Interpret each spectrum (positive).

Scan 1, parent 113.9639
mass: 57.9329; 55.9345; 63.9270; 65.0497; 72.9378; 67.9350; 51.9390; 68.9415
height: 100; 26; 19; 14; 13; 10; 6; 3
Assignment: Likely inorganic or metal-containing ion. Estimated probability 0.65. Eluted at 0.9 min.

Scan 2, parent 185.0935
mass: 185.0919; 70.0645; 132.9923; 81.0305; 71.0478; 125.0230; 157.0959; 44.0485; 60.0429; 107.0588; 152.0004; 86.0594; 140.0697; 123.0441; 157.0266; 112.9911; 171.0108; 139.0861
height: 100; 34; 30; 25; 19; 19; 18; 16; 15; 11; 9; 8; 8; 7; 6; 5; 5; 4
assignment: C8H13N2O3+ (precursor); C4H8N+ (C4H5NO3 lost); -; -; C4H7O+ (C4H6N2O2 lost); C6H5O3+ (C2H8N2 lost); C7H13N2O2+ (CO lost); C2H6N+ (C6H7NO3 lost); -; C6H7N2+ (C2H6O3 lost); -; C4H8NO+ (C4H5NO2 lost); C7H10NO2+ (CH3NO lost); C7H7O2+ (CH6N2O lost); -; -; -; C7H11N2O+ (CH2O2 lost)
Assignment: Tentative composition C8H13N2O3+. Estimated probability 0.87. Eluted at 1.3 min.
Ranked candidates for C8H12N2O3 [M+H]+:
  7-(hydroxymethyl)-5,8-diazaspiro[3.5]nonane-6,9-dione, O=C1NC2(CCC2)C(=O)NC1CO (0.13)
  O=C1NC(CO)C(=O)N2CCCC12 (0.08)
  none of these (0.79)

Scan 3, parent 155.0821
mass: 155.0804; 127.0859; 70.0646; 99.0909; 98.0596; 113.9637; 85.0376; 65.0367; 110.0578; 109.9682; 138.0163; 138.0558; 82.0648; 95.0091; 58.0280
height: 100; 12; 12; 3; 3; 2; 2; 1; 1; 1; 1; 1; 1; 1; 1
assignment: C7H11N2O2+ (precursor); C6H11N2O+ (CO lost); C4H8N+ (C3H3NO2 lost); C5H11N2+ (C2O2 lost); C5H8NO+ (C2H3NO lost); -; -; -; -; -; -; -; C5H8N+ (C2H3NO2 lost); -; C2H4NO+ (C5H7NO lost)
Assignment: Likely Cyclo-prolylglycine, O=C1NCC(=O)N2CCCC12 or a close isomer (C7H10N2O2, [M+H]+). Class: Carboxylic acids and derivatives. Estimated probability 0.90. Eluted at 1.4 min.
Ranked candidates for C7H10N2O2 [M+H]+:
  Cyclo-prolylglycine, O=C1NCC(=O)N2CCCC12 (0.90)
  none of these (0.10)

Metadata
Organism: Aspergillus parvulus
Instrument: 6545 Q-TOF LC/MS
Study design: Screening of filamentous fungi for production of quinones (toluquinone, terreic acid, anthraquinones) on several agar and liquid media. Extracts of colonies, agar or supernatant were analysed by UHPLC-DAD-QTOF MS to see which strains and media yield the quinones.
Run details: setting: agar plate screening; strain: IBT 22039; medium: malt extract autolysate agar
Title: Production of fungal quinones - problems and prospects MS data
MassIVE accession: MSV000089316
